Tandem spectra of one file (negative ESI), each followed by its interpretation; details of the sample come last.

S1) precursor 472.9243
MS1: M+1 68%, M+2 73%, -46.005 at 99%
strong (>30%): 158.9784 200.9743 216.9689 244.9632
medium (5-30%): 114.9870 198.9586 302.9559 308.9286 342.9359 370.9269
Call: Reads as inorganic or metal-containing ion. Estimated probability 0.80. RT 31 s. CE 30.

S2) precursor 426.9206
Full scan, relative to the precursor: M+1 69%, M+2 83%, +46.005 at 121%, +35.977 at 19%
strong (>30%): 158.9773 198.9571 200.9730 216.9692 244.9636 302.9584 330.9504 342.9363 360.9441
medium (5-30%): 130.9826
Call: Reads as inorganic or metal-containing ion. Estimated probability 0.80. RT 31 s. CE 30.

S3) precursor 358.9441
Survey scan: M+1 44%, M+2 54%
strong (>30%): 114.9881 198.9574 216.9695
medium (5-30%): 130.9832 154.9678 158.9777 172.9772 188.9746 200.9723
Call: Reads as inorganic or metal-containing ion. Estimated probability 0.80. RT 31 s. CE 30.

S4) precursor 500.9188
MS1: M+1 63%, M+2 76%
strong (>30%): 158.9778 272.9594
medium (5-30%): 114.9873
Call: Reads as inorganic or metal-containing ion. Estimated probability 0.80. RT 31 s. CE 30.

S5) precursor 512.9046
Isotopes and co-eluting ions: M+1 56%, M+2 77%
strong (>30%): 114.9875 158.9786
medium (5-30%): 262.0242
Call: Reads as inorganic or metal-containing ion. Estimated probability 0.80. RT 32 s. CE 30.

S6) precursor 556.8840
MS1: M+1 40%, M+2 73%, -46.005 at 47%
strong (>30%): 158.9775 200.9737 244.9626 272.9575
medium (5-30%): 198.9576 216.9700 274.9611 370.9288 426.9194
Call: Reads as inorganic or metal-containing ion. Estimated probability 0.80. RT 32 s. CE 30.

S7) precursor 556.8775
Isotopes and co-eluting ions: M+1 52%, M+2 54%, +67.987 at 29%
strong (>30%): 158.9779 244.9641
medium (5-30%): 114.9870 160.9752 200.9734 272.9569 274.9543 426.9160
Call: Reads as inorganic or metal-containing ion. Estimated probability 0.80. RT 32 s. CE 30.

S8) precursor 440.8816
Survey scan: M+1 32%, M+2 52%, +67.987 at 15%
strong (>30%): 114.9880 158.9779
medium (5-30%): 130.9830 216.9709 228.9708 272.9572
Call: Reads as inorganic or metal-containing ion. Estimated probability 0.80. RT 32 s. CE 30.

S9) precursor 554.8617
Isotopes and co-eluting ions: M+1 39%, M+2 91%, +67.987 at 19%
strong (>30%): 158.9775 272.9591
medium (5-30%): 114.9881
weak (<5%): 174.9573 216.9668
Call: Reads as inorganic or metal-containing ion. Estimated probability 0.80. RT 33 s. CE 30.

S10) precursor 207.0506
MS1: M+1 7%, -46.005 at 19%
strong (>30%): 109.0287 [C6H5O2- loss of CH6O5] 129.0183 [C5H5O4- loss of C2H6O3]
medium (5-30%): 108.0212 [C6H4O2-•]
Call: Composition C7H11O7-; not identified further. A better scan would help confirm this. Estimated probability 0.92. RT 35 s. CE 30.

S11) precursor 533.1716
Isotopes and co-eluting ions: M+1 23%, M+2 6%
strong (>30%): 191.0557 [C7H11O6-]
Call: Ion formula probably C19H33O17-. A better scan would help confirm this. Estimated probability 0.72. RT 36 s. CE 30.

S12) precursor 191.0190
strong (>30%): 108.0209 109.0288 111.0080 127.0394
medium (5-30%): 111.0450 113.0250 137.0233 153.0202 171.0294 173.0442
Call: Ion formula probably C6H7O7-. The spectrum may be mixed. RT 37 s. CE 30.

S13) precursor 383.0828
strong (>30%): 191.0556 [C7H11O6-]
Call: Ion formula probably C13H19O13-. Estimated probability 0.65. The spectrum may be mixed. RT 37 s. CE 30.

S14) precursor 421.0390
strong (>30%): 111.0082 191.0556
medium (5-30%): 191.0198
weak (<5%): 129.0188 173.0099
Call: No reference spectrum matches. Formula candidates: C11H18O15P- 0.57; C18H13O12- 0.15. The first would be C11H19O15P as [M-H]-. Under C11H18O15P-: fragments: 191.0556 C7H11O6-, 191.0198 C6H7O7-, 129.0188 C5H5O4-, 111.0082 C5H3O3-. The spectrum may be mixed. RT 38 s. CE 30.

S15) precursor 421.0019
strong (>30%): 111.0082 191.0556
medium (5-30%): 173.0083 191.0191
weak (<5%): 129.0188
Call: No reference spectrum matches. Formula candidates: C10H14O16P- 0.83. The first would be C10H15O16P as [M-H]-. Under C10H14O16P-: main product ions: 191.0556 C7H11O6-, 191.0191 C6H7O7-, 173.0083 C6H5O6-, 129.0188 C5H5O4-, 111.0082 C5H3O3-. The spectrum may be mixed. RT 39 s. CE 30.

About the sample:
Organism or sample type: Ipomoea batatas
Acquired on: Shimadzu LCMS-9030
Extract: 80% methanol
Material: leaves
Method: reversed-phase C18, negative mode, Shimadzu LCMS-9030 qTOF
Strain: Atacama
Run details: number: 1
Project: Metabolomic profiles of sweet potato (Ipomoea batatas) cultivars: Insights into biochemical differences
